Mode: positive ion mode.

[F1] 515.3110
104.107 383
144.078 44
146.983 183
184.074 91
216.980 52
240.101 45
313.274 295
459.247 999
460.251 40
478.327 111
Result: Mass differences fit C4H8 to 459.247. By mass alone: 104.107 C5H14NO+. Commonly read as 104.107 (choline), though other structures fit. tR 7.1 min.

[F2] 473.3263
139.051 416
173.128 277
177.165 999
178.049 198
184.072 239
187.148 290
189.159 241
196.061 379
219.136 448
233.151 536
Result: No confident match or formula. tR 5.8 min.

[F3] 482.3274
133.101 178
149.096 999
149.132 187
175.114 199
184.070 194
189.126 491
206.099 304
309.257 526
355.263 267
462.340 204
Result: Best ion formula, uncertain: C27H48NO4S+. This spectrum alone may not be enough to confirm it. Estimated probability 0.55. tR 5.6 min.
Ranked candidates for C27H47NO4S [M+H]+: CC(CCC(=O)NCCS(C)=O)C1CCC2C3CCC4CC(O)CCC4(C)C3CC(O)C12C (0.05); CC(CCC(=O)NCCS(C)=O)C1CCC2C3C(O)CC4CC(O)CCC4(C)C3CCC12C (0.05); other (0.90)
Annotated peaks: 133.101 = C10H13+; 149.096 = C10H13O+; 149.132 = C11H17+; 189.126 = C13H17O+; 206.099 = C12H16NS+; 355.263 = C24H35O2+ (loss of C3H13NO2S)

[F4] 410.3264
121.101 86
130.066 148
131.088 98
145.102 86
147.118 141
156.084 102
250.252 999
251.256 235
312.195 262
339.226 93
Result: Best ion formula, uncertain: C24H44NO4+. Estimated probability 0.84. tR 5.9 min.
Annotated peaks: 121.101 = C9H13+; 130.066 = C9H8N+; 145.102 = C11H13+; 250.252 = C17H32N+ (loss of C7H12O4)

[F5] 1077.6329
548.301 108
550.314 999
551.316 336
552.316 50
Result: Best ion formula, uncertain: C62H90N2NaO12+. Some main peaks are unassigned, so the spectrum may be mixed. tR 6.4 min.

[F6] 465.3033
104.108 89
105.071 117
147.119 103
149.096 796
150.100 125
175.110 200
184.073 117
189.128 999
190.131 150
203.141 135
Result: By mass alone: 105.071 C8H9+. tR 7.1 min.

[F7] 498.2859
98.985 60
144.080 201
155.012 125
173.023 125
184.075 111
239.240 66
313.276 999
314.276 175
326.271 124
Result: Likely the lipid LPS 16:0 (C22H44NO9P, [M+H]+). Estimated probability 0.73. tR 6.7 min.
Annotated peaks: 98.985 = H4O4P+; 144.080 = C10H10N+; 184.075 = C12H10NO+; 313.276 = C19H37O3+ (loss of C3H8NO6P); 326.271 = C19H36NO3+ (loss of C3H9O6P)

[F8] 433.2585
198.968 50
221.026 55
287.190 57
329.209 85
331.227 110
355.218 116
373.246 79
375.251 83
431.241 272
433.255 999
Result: Best ion formula, uncertain: C23H38NaO6+. A better scan would help confirm this. tR 6.5 min.

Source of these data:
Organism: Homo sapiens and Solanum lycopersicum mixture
MS platform: maXis
Preparation in this study: Extraction in 70/30 MeOH/water, Oasis HLB SPE, resuspension with amitriptyline internal standard. UHPLC on Kinetex C18 or C18 polar columns, Maxis II qTOF, positive mode, triplicate injections.
Study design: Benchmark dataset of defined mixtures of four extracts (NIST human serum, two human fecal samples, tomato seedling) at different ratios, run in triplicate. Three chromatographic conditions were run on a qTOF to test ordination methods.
Sample metadata: material: mixture of human serum (NIST SRM 1950), human fecal extracts and tomato seedling extract; extract: 70/30 methanol/water, SPE Oasis HLB; serum percent: 25
Dataset: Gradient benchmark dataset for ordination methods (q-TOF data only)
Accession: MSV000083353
